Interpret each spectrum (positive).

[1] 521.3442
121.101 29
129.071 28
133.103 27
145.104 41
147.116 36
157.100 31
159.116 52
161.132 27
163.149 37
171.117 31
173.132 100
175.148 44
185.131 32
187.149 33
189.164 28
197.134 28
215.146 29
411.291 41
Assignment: Tentative composition C30H49O7+. It comes off at 2.4 min.
Structure candidates for C30H48O7 [M+H]+, most likely first: Platicodigenin, CC1(C)CCC2(C(=O)O)C(O)CC3(C)C(=CCC4C5(C)CC(O)C(O)C(CO)(CO)C5CCC43C)C2C1 (23%) | none of these (77%)
Assigned peaks: 121.101 C9H13+ | 129.071 C10H9+ | 133.103 C10H13+ | 147.116 C11H15+ | 157.100 C12H13+ | 159.116 C12H15+ | 161.132 C12H17+ | 163.149 C12H19+ | 171.117 C13H15+ | 173.132 C13H17+ | 175.148 C13H19+ | 185.131 C14H17+ | 187.149 C14H19+ | 189.164 C14H21+ | 197.134 C15H17+ | 411.291 C27H39O3+ (loss of C3H10O4)

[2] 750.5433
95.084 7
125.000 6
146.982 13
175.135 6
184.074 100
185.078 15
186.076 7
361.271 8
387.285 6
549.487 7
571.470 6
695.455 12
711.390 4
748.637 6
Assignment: Likely formula C43H76NO7P ([M+H]+, ion C43H77NO7P+). It comes off at 7.1 min.
Assigned peaks: 125.000 C2H6O4P+ | 175.135 C9H19O3+ | 184.074 C5H15NO4P+ | 186.076 C8H12NO4+ | 361.271 C23H37O3+ | 549.487 C35H65O4+

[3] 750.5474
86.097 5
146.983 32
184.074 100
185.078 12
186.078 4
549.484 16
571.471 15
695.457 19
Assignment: Likely formula C43H76NO7P ([M+H]+, ion C43H77NO7P+). Likely class: Glycerophospholipids. It comes off at 6.7 min.
Assigned peaks: 86.097 C5H12N+ | 146.983 C4H4O4P+ | 184.074 C5H15NO4P+ | 571.471 C37H63O4+ (loss of C6H14NO3P)

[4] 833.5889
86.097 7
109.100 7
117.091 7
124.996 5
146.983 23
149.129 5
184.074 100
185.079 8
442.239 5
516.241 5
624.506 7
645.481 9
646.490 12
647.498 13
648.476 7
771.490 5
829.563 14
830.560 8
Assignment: A weak lead: PC 40:7, C48H82NO8P, [M+H]+. What was isolated is the M+1 isotope of that ion. It comes off at 7.1 min.

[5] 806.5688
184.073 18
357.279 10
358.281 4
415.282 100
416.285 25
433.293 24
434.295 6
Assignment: Likely formula C46H80NO8P ([M+H]+, ion C46H81NO8P+). It comes off at 3.2 min.
Assigned peaks: 184.073 C5H15NO4P+ | 357.279 C24H37O2+

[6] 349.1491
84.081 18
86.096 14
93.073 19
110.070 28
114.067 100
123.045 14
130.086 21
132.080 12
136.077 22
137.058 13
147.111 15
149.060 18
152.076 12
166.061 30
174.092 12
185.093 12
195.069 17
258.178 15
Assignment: Low-mass fragments fit 86.096 C5H12N+, 84.081 C5H10N+. Possible markers: 84.081 (lysine or pipecolate immonium). It comes off at 1.9 min.

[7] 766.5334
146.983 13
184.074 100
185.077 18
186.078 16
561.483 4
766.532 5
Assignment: Likely formula C43H76NO8P ([M+H]+, ion C43H77NO8P+). Likely class: Glycerophospholipids. It comes off at 6.8 min.
Assigned peaks: 184.074 C5H15NO4P+ | 766.532 precursor

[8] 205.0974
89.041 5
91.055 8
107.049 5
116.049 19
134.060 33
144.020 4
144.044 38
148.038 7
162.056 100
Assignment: Likely formula C11H12N2O2 ([M+H]+, ion C11H13N2O2+). It comes off at 1.7 min.
Assigned peaks: 91.055 C7H7+ (loss of C4H6N2O2) | 107.049 C7H7O+ (loss of C4H6N2O) | 116.049 C8H6N+ (loss of C3H7NO2) | 134.060 C8H8NO+ (loss of C3H5NO) | 144.044 C9H6NO+ (loss of C2H7NO) | 162.056 C9H8NO2+ (loss of C2H5N)

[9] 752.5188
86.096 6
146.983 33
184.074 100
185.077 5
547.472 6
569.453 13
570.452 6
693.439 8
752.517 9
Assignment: Tentative composition C42H75NO8P+. It comes off at 4.9 min.
Assigned peaks: 86.096 C5H12N+ | 184.074 C5H15NO4P+ | 547.472 C35H63O4+ | 752.517 precursor

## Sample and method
Organism: Mus musculus
Instrument: impact
Material: feces
Genotype: ApoE knockout
Study: ApoE-Knockout Mice Hypoxia Antibiotics
